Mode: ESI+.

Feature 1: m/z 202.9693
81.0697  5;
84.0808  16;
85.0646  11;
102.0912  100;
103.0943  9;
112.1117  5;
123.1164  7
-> Unassigned. It comes off at 1.4 min.

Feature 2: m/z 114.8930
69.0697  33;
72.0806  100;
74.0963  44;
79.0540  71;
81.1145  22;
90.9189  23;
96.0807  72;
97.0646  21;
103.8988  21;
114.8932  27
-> Unassigned. It comes off at 1.5 min.

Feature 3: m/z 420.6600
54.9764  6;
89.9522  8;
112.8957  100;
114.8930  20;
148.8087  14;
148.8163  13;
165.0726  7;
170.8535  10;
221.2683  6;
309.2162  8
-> Likely inorganic or metal-containing ion. It comes off at 1.6 min.

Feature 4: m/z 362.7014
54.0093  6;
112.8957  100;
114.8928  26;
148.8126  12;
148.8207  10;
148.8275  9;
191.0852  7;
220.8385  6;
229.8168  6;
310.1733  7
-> Likely inorganic or metal-containing ion. It comes off at 1.7 min.

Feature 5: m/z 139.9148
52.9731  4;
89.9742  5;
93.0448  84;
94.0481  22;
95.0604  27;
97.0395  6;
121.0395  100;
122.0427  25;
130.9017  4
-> Unknown. It comes off at 1.5 min.

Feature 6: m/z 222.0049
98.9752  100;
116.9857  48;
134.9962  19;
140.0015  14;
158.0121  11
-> Probably not a sample metabolite as such: calcium adduct ion, CaC6H9NO4Na+. It comes off at 1.2 min.

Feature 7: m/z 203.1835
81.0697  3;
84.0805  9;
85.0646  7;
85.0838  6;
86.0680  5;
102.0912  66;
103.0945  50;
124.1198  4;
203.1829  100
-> [M+H]+ of C11H23NO2, probably 4-Hydroxy-1-(2-hydroxyethyl)-2,2,6,6-tetramethylpiperidine, CC1(C)CC(O)CC(C)(C)N1CCO. Class: Piperidines. What was isolated is the M+1 isotope of that ion. It comes off at 1.4 min.

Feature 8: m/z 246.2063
73.0284  17 <C3H5O2+>;
84.0805  9 <C5H10N+ tetrahydropyridinium (piperidine type)>;
85.0647  13 <C5H9O+>;
102.0912  100 <C5H12NO+>;
112.8955  5;
123.1166  6 <C9H15+>;
246.2055  85 <C13H28NO3+ precursor>
-> [M+H]+ of C13H27NO3, probably CC1(C)CC(OCCO)CC(C)(C)N1CCO. It comes off at 1.2 min.
Chance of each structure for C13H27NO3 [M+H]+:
  CC1(C)CC(OCCO)CC(C)(C)N1CCO, p=72%
  1,3-bis(2-hydroxyethyl)-2,2,6,6-tetramethylpiperidin-4-ol, CC1(C)CC(O)C(CCO)C(C)(C)N1CCO, p=3%
  none of these, p=25%

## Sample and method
MS platform: Thermo Fusion
Run details: material: metabolite standards; run type: standard; method: positive ion mode
Data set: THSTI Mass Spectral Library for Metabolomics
Keywords: metabolomics, standards
Accession: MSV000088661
